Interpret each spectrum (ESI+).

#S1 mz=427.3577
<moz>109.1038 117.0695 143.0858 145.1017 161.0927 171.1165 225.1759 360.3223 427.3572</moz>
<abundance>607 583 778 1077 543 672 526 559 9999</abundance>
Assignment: Main product ions: 171.1165 C13H15+, 145.1017 C11H13+, 143.0858 C11H11+, 117.0695 C9H9+. Tentative composition C29H47O2+. (p = 0.86). Retention time: 10.1 min.
Candidates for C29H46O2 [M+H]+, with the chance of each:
- C=C1C(O)CC(=CC=C2CCCC3(C)C2CCC3C(C)C=CC(C)C(C)(C)C)CC1O, p=0.13
- CC(C)CCCC(C)C1CCC2C3CC=C4C(C)(CCC(O)C45CC5)C3CC(=O)C12C, p=0.07
- C=C1C(=CC=C2CCCC3(C)C2CCC3C(C)C=CC(CC)C(C)C)CC(O)CC1O, p=0.05
- C=C1C(=CC=C2CCCC3(C)C2CCC3C(C)C=CCCCC(C)C)CC(O)CC1O, p=0.05
- none of these, p=0.70

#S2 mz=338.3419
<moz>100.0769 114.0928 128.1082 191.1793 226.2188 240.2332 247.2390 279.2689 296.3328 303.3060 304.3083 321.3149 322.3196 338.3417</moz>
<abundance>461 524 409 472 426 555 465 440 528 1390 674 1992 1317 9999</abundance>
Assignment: Composition C22H44NO+; not identified further. A better scan would help confirm this. Retention time: 10.3 min.

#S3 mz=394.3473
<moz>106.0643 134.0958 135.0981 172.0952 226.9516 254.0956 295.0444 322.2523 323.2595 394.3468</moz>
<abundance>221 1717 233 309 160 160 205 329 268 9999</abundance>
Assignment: [M+H]+ of C28H43N; best candidate, uncertain: DODPA, CC(C)(C)CC(C)(C)c1ccc(Nc2ccc(C(C)(C)CC(C)(C)C)cc2)cc1. Class: Benzene and substituted derivatives. (p = 0.68). Retention time: 11.0 min.
Candidates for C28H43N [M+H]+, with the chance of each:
- DODPA, CC(C)(C)CC(C)(C)c1ccc(Nc2ccc(C(C)(C)CC(C)(C)C)cc2)cc1, p=0.68
- CCCCCC(C)(C)c1ccc(Nc2ccc(C(C)(C)CCCCC)cc2)cc1, p=0.12
- CCC(C)(C)C(C)(C)c1ccc(Nc2ccc(C(C)(C)C(C)(C)CC)cc2)cc1, p=0.04
- none of these, p=0.16

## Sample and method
Organism or sample type: Cyanobacteria
Acquired on: maXis
Data set: Cyanobacteria Plate 32 33 34
Tags: cyanobacterial extracts
